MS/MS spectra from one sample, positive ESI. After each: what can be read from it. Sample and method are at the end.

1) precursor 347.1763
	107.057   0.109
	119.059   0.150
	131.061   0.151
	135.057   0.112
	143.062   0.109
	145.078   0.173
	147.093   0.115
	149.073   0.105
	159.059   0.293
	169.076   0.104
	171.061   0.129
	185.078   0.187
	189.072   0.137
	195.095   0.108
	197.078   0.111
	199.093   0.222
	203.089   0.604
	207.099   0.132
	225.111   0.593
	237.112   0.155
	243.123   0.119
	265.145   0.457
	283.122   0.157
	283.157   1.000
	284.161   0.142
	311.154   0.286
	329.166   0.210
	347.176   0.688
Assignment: Composition C22H23N2O2+; not identified further. This ion alone may not settle the call. Much of the strong signal is not assigned to this ion. tR 194 s.

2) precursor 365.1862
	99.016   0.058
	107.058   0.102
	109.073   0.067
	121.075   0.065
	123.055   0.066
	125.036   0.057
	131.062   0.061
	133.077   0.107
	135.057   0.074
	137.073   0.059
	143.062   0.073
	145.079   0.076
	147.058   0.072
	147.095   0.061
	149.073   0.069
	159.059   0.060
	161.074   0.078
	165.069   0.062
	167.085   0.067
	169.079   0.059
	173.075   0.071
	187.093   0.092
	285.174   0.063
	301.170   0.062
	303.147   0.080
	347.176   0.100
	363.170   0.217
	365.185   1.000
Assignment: Composition C22H25N2O3+; not identified further. A better scan would help confirm this. tR 194 s.

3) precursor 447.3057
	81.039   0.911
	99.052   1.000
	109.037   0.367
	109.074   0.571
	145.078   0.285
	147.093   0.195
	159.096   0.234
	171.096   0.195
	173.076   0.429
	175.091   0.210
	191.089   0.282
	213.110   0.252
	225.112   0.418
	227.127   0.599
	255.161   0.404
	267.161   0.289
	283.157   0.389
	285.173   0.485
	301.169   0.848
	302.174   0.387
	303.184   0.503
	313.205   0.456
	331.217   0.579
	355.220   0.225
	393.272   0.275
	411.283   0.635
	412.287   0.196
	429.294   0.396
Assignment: Losses from the precursor: H2O to 429.294, 2 H2O to 411.283, 3 H2O to 393.272. tR 195 s.

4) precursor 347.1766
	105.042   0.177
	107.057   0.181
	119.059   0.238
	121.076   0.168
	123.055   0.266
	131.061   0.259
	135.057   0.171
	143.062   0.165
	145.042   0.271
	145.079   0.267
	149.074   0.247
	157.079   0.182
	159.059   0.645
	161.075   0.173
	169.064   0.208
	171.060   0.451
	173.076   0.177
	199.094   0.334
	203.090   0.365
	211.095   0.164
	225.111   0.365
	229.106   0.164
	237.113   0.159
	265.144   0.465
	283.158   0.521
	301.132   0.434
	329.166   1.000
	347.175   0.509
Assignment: Ion formula probably C22H23N2O2+. This ion alone may not settle the call. tR 196 s.

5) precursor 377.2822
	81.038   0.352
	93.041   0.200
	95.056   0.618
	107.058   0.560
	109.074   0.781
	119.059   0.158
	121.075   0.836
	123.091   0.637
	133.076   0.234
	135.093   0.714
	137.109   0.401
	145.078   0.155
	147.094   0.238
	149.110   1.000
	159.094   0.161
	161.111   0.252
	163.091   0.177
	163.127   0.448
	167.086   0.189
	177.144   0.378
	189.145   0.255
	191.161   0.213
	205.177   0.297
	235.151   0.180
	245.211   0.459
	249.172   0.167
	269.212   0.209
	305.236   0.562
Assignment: Low-mass fragments fit 167.086 C13H11+. tR 197 s.

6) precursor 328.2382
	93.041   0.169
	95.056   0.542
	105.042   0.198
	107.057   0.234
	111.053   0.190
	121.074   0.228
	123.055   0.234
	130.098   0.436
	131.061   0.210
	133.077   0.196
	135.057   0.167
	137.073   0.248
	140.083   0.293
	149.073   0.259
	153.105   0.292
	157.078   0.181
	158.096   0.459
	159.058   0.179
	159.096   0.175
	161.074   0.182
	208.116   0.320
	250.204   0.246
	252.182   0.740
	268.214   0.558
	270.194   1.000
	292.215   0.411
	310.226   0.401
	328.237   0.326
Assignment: Losses from the precursor: H2O to 310.226. Low-mass fragments fit 158.096 C11H12N+, 130.098 C5H12N3O+, 123.055 C6H7N2O+. tR 199 s.

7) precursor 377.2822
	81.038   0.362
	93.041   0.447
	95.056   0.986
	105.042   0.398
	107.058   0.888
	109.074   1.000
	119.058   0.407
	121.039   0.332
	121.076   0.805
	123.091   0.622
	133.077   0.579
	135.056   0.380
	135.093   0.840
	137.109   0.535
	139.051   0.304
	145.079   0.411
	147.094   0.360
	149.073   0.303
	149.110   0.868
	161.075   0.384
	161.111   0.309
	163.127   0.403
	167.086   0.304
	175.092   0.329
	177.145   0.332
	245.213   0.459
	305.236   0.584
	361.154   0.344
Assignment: Low-mass fragments fit 167.086 C13H11+, 123.091 C7H11N2+, 121.076 C7H9N2+. tR 199 s.

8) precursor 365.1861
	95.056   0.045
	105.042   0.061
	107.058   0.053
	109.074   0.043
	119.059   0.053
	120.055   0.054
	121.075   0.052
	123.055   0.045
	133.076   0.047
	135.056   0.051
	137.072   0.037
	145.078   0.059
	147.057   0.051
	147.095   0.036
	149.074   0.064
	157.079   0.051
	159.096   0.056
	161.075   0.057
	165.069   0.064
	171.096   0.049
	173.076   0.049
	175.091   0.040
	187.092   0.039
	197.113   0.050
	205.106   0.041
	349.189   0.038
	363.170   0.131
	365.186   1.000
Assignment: Composition C22H25N2O3+; not identified further. A better scan would help confirm this. tR 200 s.

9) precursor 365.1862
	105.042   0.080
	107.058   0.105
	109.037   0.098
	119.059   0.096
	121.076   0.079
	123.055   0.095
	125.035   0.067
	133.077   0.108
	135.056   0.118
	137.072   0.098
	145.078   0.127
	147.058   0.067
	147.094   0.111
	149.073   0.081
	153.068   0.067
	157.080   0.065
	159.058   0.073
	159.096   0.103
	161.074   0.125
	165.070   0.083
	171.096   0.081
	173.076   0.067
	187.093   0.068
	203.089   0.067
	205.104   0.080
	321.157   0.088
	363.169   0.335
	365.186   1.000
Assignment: Ion formula probably C22H25N2O3+. A better scan would help confirm this. tR 202 s.

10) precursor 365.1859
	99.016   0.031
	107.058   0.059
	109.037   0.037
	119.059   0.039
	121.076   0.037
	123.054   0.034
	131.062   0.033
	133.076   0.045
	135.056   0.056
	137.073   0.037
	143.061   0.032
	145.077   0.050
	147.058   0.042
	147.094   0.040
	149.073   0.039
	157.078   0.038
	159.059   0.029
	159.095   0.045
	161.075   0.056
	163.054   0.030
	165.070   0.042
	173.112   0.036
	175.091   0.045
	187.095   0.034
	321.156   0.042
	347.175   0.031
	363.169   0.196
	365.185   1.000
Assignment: Ion formula probably C22H25N2O3+. A better scan would help confirm this. tR 203 s.

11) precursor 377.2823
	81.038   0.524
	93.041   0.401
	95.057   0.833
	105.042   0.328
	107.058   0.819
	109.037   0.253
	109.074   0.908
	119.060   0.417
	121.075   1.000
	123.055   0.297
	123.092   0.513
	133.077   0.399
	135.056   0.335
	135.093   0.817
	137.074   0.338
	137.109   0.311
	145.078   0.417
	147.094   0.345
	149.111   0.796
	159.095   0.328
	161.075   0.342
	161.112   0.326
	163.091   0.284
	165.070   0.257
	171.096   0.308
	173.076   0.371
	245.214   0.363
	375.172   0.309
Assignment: Low-mass fragments fit 123.092 C7H11N2+. tR 204 s.

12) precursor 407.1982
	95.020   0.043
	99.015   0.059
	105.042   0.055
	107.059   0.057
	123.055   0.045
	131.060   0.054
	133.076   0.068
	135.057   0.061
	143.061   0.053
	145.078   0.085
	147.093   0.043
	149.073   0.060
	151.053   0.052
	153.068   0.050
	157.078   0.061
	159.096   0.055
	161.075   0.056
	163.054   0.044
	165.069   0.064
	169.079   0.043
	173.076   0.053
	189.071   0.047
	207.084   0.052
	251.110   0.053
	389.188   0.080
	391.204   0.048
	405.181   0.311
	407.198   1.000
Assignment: Low-mass fragments fit 123.055 C6H7N2O+. tR 204 s.

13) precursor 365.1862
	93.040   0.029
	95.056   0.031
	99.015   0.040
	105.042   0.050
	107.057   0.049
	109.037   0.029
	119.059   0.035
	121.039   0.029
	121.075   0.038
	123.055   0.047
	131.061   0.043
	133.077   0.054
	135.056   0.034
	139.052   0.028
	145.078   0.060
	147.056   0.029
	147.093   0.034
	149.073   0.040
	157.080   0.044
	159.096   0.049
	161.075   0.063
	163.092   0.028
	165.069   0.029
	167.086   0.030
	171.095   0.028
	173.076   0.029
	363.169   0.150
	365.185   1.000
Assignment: Ion formula probably C22H25N2O3+. A better scan would help confirm this. tR 205 s.

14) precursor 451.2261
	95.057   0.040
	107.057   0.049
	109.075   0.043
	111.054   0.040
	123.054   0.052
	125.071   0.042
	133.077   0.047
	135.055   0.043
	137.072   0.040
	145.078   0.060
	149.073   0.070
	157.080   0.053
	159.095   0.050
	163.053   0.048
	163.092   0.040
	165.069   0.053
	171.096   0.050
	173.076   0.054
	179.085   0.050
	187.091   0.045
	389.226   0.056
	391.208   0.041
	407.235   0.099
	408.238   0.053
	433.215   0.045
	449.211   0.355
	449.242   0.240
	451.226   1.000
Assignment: Losses from the precursor: H2O to 433.215, CO2 to 407.235. Low-mass fragments fit 125.071 C6H9N2O+. tR 206 s.

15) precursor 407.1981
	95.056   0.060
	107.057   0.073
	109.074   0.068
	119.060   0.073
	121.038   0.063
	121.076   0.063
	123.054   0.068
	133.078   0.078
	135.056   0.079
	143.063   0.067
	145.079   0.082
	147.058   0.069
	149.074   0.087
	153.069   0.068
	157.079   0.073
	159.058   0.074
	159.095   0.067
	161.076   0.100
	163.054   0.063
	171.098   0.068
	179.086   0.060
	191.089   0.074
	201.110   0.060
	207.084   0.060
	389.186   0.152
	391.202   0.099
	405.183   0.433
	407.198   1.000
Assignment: Losses from the precursor: H2O to 389.186. Low-mass fragments fit 121.076 C7H9N2+. tR 206 s.

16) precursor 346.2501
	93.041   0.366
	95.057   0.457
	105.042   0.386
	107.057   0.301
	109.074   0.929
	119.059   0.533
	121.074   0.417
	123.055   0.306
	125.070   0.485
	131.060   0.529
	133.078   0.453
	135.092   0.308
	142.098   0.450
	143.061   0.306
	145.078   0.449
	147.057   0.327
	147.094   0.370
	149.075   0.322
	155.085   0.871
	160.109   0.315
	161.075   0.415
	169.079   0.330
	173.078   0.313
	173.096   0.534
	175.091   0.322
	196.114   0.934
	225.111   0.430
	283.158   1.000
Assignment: Low-mass fragments fit 173.096 C12H13O+, 142.098 C6H12N3O+. tR 206 s.

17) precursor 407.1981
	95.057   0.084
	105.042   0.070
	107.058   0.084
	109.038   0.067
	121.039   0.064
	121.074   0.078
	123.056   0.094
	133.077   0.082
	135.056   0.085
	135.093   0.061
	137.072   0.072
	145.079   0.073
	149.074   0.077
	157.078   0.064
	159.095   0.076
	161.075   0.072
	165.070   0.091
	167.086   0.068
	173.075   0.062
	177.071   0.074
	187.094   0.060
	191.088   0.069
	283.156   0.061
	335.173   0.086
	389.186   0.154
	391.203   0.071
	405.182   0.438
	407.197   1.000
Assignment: Losses from the precursor: H2O to 389.186. Low-mass fragments fit 165.070 C13H9+, 123.056 C6H7N2O+, 121.039 C6H5N2O+. tR 208 s.

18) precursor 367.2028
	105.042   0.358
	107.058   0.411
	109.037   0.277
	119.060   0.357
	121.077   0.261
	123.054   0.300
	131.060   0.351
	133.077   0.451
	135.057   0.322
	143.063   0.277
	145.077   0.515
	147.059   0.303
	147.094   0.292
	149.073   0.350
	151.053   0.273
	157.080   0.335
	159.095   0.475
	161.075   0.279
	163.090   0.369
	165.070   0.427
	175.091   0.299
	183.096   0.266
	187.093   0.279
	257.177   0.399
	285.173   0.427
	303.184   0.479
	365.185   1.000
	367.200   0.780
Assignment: Ion formula probably C22H27N2O3+. A better scan would help confirm this. tR 210 s.

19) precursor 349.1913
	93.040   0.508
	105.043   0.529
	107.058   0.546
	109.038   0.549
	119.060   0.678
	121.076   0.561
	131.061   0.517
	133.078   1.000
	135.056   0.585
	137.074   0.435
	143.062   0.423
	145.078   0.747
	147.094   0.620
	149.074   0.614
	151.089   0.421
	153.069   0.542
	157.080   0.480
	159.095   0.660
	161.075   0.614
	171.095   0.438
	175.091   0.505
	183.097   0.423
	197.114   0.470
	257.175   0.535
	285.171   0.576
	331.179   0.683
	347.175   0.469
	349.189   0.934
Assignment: Ion formula probably C22H25N2O2+. This ion alone may not settle the call. Much of the strong signal is not assigned to this ion. tR 211 s.

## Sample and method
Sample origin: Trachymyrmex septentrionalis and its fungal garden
Instrument: impact HD
Sample: chamber: top; latitude and longitude as deposited: 34.70 N, 78.62 W; material: fungus garden; extract: dichloromethane:methanol 2:1
Data set: Trachymyrmex septentrionalis fungus gardens - NJ2017-NC2019
